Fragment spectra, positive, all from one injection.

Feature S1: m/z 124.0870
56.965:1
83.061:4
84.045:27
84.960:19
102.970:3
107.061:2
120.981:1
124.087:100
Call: Best ion formula, uncertain: C6H10N3+. The call may need more than this one scan. RT 287 s.

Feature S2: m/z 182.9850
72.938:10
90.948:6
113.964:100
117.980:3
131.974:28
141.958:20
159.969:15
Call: Reads as inorganic or metal-containing ion. RT 296 s.

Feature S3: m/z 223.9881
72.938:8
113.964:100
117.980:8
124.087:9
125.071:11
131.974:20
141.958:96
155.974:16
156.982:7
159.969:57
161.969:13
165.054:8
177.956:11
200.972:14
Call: Reads as inorganic or metal-containing ion. RT 288 s.

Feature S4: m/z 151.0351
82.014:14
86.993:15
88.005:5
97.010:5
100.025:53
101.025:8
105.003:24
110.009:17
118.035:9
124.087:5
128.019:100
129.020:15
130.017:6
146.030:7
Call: Likely magnesium adduct ion: MgC5H7N2O2+. RT 296 s.

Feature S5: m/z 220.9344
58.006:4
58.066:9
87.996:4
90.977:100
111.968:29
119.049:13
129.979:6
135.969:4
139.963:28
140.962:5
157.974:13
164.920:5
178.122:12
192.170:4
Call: Reads as inorganic or metal-containing ion. RT 289 s.

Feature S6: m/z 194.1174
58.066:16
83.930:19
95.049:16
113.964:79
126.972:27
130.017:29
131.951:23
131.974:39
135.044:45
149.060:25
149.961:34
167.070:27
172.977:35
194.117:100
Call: The ion is C11H16NO2+. This scan alone may not settle the call. Much of the strong signal is not assigned to this ion. RT 294 s.

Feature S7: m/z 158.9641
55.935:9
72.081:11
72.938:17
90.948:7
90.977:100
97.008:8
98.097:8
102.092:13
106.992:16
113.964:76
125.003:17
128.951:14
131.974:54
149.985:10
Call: Reads as inorganic or metal-containing ion. RT 292 s.

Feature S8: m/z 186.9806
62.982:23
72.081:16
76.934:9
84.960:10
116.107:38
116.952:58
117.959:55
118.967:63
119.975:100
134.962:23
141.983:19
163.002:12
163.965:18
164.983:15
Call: Reads as inorganic or metal-containing ion. RT 293 s.

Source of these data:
Source: Homo sapiens
Instrument: Q Exactive
Material: blood plasma
Project: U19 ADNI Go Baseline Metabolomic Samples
